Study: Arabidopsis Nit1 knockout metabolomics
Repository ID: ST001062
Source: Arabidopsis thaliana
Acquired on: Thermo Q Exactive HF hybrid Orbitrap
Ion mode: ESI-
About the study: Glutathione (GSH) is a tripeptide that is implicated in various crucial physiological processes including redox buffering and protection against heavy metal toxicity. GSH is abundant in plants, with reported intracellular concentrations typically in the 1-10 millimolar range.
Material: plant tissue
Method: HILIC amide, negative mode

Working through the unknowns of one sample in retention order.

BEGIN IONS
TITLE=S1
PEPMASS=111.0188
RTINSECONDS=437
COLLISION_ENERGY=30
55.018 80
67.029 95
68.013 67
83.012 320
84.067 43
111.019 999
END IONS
Losses from the precursor: HNCO to 68.013, CO2 to 67.029. Fragments with one fitting formula: 68.013 C3H2NO-, 67.029 C3H3N2-, 55.018 C3H3O-.

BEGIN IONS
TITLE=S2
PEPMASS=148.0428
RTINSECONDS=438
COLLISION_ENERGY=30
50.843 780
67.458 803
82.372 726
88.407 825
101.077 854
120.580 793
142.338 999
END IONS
Tentative composition C5H10NO2S-. This ion alone may not settle the call. Some main peaks are unassigned, so the spectrum may be mixed.

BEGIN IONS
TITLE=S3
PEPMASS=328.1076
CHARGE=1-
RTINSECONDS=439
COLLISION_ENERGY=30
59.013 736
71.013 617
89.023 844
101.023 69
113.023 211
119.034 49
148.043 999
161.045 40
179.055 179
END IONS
Losses from the precursor: C6H12O6 to 148.043. Fragments with one fitting formula: 113.023 C5H5O3-, 101.023 C4H5O3-, 89.023 C3H5O3-, 71.013 C3H3O2-, 59.013 C2H3O2-. Commonly read as 113.023 (hexuronic acid or hexose fragment), 89.023 (lactate), though other structures fit. Formula candidates: C11H22NO8S-, score 0.34; C11H24NO6P2-, score 0.30.

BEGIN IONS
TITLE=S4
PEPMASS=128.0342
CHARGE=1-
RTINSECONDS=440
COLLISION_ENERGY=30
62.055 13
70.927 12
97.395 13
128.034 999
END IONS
Ion formula C5H6NO3-; adduct and structure open. This scan alone may not settle the call.

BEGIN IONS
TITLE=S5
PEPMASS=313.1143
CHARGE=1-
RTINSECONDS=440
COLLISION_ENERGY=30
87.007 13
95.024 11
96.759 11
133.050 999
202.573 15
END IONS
Tentative composition C11H21O10-. Estimated probability 0.81.
Annotated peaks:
133.050 = C5H9O4-

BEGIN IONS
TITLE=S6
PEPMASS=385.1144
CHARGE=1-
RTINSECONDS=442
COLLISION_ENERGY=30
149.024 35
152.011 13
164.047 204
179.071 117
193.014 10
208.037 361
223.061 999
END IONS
Ion formula C17H21O10-; adduct and structure open.

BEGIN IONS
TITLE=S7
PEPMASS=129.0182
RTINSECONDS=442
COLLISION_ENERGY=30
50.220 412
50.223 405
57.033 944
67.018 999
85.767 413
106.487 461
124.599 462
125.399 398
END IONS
Ion formula C5H5O4-; adduct and structure open. The spectrum may be mixed.

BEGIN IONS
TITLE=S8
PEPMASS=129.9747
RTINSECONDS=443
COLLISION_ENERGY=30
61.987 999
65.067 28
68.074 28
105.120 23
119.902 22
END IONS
Likely inorganic or metal-containing ion. Estimated probability 0.65.
